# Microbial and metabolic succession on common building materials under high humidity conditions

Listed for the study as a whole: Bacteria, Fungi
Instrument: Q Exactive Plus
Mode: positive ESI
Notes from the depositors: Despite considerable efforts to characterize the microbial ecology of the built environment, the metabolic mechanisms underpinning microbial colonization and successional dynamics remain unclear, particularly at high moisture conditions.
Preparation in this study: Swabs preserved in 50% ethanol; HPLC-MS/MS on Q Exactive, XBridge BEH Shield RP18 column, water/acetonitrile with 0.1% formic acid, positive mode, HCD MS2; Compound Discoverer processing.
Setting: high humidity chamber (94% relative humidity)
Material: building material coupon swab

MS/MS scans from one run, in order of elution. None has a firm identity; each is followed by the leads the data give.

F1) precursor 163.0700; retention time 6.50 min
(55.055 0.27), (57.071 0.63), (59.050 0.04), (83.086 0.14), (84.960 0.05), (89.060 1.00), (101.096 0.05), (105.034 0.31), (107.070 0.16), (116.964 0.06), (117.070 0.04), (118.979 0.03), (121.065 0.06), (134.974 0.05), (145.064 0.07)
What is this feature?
Fragments with one fitting formula: 107.070 C4H11O3+, 89.060 C4H9O2+. Possible markers: 89.060 (polyethylene glycol unit).

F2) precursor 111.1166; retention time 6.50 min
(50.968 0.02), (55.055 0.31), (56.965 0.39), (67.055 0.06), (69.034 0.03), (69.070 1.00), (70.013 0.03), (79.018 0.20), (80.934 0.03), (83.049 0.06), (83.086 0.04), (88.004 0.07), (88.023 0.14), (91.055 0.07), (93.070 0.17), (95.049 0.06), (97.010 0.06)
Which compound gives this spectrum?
Composition C8H15+; not identified further. This scan alone may not settle the call. (p = 0.98).
Peak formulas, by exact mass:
- 55.055 C4H7+ (loss of C4H8)
- 67.055 C5H7+ (loss of C3H8)
- 69.070 C5H9+ (loss of C3H6)
- 83.086 C6H11+ (loss of C2H4)

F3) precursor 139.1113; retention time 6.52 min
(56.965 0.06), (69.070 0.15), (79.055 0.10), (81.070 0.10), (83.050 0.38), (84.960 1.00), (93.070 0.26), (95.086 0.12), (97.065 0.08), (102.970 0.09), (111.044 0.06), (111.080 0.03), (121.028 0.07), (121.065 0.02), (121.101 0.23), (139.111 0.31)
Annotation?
Composition C9H15O+; not identified further. (p = 1.00).
Peak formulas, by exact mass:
- 69.070 C5H9+ (loss of C4H6O)
- 79.055 C6H7+ (loss of C3H8O)
- 81.070 C6H9+ (loss of C3H6O)
- 83.050 C5H7O+ (loss of C4H8)
- 93.070 C7H9+ (loss of C2H6O)
- 95.086 C7H11+ (loss of C2H4O)
- 97.065 C6H9O+ (loss of C3H6)
- 121.101 C9H13+ (loss of H2O)
- 139.111 C9H15O+ (precursor)
Candidates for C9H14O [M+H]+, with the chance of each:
- Trans,cis-2,6-Nonadienal, CCC=CCCC=CC=O, p=0.14
- 7-methyloct-6-en-1-yn-3-ol, C#CC(O)CCC=C(C)C, p=0.05
- CC(C)C1C=CC(=O)CC1, p=0.05
- something else, p=0.76

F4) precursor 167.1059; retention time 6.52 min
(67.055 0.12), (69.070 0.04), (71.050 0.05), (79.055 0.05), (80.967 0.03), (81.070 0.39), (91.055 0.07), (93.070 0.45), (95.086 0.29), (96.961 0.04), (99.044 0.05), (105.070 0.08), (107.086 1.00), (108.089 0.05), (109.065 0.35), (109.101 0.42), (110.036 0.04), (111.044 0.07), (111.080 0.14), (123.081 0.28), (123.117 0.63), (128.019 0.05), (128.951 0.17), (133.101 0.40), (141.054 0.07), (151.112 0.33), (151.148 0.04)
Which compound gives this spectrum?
Likely formula C10H14O2 ([M+H]+, ion C10H15O2+). (p = 0.76).
Peak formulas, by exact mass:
- 67.055 C5H7+
- 69.070 C5H9+ (loss of C5H6O2)
- 71.050 C4H7O+ (loss of C6H8O)
- 79.055 C6H7+ (loss of C4H8O2)
- 81.070 C6H9+ (loss of C4H6O2)
- 91.055 C7H7+ (loss of C3H8O2)
- 93.070 C7H9+ (loss of C3H6O2)
- 95.086 C7H11+ (loss of C3H4O2)
- 99.044 C5H7O2+ (loss of C5H8)
- 105.070 C8H9+ (loss of C2H6O2)
- 107.086 C8H11+ (loss of C2H4O2)
- 109.065 C7H9O+ (loss of C3H6O)
- 109.101 C8H13+ (loss of C2H2O2)
- 111.044 C6H7O2+ (loss of C4H8)
- 111.080 C7H11O+ (loss of C3H4O)
- 123.081 C8H11O+ (loss of C2H4O)
- 123.117 C9H15+ (loss of CO2)
Candidates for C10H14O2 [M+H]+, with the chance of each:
- Nepetalactone, CC1=COC(=O)C2C(C)CCC12, p=0.07
- Wine lactone, CC1=CC2OC(=O)C(C)C2CC1, p=0.04
- something else, p=0.89

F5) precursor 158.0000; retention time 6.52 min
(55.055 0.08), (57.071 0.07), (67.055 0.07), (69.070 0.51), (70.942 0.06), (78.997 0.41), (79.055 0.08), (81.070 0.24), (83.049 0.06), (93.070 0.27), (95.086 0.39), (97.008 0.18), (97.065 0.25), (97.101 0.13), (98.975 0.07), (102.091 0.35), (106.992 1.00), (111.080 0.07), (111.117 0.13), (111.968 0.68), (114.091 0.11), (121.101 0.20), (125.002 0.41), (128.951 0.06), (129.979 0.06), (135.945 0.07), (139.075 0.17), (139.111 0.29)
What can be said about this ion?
Unknown.

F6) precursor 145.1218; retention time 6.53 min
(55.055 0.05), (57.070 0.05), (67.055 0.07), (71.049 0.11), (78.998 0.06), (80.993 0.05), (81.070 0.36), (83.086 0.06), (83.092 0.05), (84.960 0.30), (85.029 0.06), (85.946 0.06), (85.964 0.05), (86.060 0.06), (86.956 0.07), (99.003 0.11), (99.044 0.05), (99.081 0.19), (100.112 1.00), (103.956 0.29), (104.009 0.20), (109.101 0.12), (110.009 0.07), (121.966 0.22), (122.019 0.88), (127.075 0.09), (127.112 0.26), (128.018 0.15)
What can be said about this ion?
Likely formula C8H16O2 ([M+H]+, ion C8H17O2+). Much of the strong signal is not assigned to this ion.

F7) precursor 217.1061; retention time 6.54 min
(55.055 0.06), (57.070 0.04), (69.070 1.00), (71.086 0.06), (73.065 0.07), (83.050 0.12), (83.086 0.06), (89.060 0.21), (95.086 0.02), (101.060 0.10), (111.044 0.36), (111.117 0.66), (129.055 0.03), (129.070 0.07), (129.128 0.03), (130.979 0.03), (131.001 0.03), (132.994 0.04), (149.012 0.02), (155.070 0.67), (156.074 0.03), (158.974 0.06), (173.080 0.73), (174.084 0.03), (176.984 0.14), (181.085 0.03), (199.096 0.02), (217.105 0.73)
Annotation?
Likely formula C10H16O5 ([M+H]+, ion C10H17O5+). (p = 0.88).
Peak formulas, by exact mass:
- 55.055 C4H7+
- 69.070 C5H9+
- 71.086 C5H11+
- 73.065 C4H9O+
- 83.050 C5H7O+
- 83.086 C6H11+
- 89.060 C4H9O2+
- 101.060 C5H9O2+
- 111.044 C6H7O2+
- 111.117 C8H15+
- 155.070 C8H11O3+ (loss of C2H6O2)
- 173.080 C8H13O4+ (loss of C2H4O)
- 217.105 C10H17O5+ (precursor)
Candidates, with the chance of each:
- Lactone G (AA-DEG), O=C1CCCCC(=O)OCCOCCO1 as [M+H]+, p=0.30
- bis(2-hydroxyethyl) hexanedioate, O=C(CCCCC(=O)OCCO)OCCO as [M+H-H2O]+, p=0.10
- 6-[2-(2-hydroxyethoxy)ethoxy]-6-oxohexanoic acid, O=C(O)CCCCC(=O)OCCOCCO as [M+H-H2O]+, p=0.03
- something else, p=0.57

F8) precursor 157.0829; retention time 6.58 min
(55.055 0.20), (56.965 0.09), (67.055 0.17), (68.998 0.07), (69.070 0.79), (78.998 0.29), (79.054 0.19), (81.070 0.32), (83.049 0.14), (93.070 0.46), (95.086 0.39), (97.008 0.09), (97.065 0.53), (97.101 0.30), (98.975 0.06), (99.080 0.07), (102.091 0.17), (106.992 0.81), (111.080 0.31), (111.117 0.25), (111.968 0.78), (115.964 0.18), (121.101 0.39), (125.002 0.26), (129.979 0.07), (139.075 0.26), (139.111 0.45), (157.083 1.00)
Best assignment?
Best ion formula, uncertain: C6H14NaO3+. Another ion of the same compound would help confirm this. Much of the strong signal is not assigned to this ion.

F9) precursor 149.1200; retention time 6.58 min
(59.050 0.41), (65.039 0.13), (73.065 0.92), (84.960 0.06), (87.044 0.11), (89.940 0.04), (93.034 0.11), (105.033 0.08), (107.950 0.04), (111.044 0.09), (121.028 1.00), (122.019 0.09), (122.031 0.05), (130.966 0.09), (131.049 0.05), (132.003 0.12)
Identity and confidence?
No confident match or formula.

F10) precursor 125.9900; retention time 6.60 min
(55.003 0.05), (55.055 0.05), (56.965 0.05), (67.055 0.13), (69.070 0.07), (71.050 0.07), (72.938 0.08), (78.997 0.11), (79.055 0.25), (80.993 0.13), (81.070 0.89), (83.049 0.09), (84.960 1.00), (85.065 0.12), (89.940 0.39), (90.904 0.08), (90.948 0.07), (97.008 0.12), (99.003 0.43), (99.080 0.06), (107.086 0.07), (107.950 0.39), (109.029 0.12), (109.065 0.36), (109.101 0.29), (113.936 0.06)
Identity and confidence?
No confident match or formula.

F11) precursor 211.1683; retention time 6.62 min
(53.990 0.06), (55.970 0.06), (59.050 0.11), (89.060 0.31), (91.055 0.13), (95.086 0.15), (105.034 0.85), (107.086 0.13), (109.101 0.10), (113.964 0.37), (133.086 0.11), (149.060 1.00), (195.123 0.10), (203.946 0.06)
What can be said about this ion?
Likely formula C13H22O2 ([M+H]+, ion C13H23O2+).

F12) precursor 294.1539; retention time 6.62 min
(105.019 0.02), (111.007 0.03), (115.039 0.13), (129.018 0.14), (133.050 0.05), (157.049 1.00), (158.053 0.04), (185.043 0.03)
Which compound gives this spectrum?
[M+NH4]+ of C12H20O7, probably Triethyl citrate, CCOC(=O)CC(O)(CC(=O)OCC)C(=O)OCC. (p = 0.87).
Peak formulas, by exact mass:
- 115.039 C5H7O3+
- 129.018 C5H5O4+
- 133.050 C5H9O4+
- 157.049 C7H9O4+
Candidates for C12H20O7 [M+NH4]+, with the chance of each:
- Triethyl citrate, CCOC(=O)CC(O)(CC(=O)OCC)C(=O)OCC, p=0.87
- something else, p=0.13

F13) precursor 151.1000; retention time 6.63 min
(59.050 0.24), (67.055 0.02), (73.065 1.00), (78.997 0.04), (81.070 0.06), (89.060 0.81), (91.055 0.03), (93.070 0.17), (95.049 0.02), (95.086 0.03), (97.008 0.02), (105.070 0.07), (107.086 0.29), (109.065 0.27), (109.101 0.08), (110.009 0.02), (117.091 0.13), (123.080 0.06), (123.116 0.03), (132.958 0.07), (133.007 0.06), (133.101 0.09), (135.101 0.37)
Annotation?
Fragments with one fitting formula: 109.101 C8H13+, 107.086 C8H11+, 105.070 C8H9+, 93.070 C7H9+, 81.070 C6H9+.

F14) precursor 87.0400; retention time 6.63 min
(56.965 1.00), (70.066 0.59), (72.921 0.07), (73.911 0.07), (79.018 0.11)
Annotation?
Not annotated.

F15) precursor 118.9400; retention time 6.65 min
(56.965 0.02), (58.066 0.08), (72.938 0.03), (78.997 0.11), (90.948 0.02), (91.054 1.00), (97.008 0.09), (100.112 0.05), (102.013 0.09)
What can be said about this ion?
Unknown.

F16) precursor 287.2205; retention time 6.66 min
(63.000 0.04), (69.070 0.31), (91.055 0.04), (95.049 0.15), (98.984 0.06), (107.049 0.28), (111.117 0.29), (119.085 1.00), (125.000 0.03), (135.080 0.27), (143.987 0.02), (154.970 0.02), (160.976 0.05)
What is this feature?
[M+H]+ of C16H30O4, probably 2,2,4-Trimethyl-1,3-pentadienol diisobutyrate, CC(C)C(=O)OCC(C)(C)C(OC(=O)C(C)C)C(C)C. (p = 0.81).
Peak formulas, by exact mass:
- 69.070 C5H9+
- 95.049 C6H7O+
- 107.049 C7H7O+
- 111.117 C8H15+
- 119.085 C9H11+
- 135.080 C9H11O+
Candidates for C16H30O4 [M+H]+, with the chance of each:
- 2,2,4-Trimethyl-1,3-pentadienol diisobutyrate, CC(C)C(=O)OCC(C)(C)C(OC(=O)C(C)C)C(C)C, p=0.81
- something else, p=0.19

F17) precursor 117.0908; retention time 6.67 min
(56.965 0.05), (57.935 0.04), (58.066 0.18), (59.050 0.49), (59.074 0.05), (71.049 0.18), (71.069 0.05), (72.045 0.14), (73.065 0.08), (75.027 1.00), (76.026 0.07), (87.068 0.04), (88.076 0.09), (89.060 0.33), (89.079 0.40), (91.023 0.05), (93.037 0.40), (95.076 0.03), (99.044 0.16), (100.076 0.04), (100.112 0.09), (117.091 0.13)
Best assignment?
Likely formula C6H12O2 ([M+H]+, ion C6H13O2+). Much of the strong signal is not assigned to this ion.

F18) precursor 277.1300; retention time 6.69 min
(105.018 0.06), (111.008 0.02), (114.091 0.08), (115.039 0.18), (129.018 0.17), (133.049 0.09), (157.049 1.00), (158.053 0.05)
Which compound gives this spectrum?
Fragments with one fitting formula: 115.039 C5H7O3+, 105.018 C3H5O4+.

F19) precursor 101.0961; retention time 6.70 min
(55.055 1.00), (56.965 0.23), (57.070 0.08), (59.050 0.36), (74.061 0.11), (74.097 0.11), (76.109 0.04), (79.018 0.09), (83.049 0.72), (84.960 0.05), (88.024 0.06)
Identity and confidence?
Likely formula C6H12O ([M+H]+, ion C6H13O+). This scan alone may not settle the call. (p = 0.92).
Peak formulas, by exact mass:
- 55.055 C4H7+ (loss of C2H6O)
- 57.070 C4H9+ (loss of C2H4O)
- 59.050 C3H7O+ (loss of C3H6)
Candidates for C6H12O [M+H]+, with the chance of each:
- 3-Hexen-1-ol, CCC=CCCO, p=0.24
- 1-hexen-3-ol, C=CC(O)CCC, p=0.06
- Methyl isobutyl ketone, CC(=O)CC(C)C, p=0.06
- 3-Methyl-1-penten-3-ol, C=CC(C)(O)CC, p=0.05
- something else, p=0.59
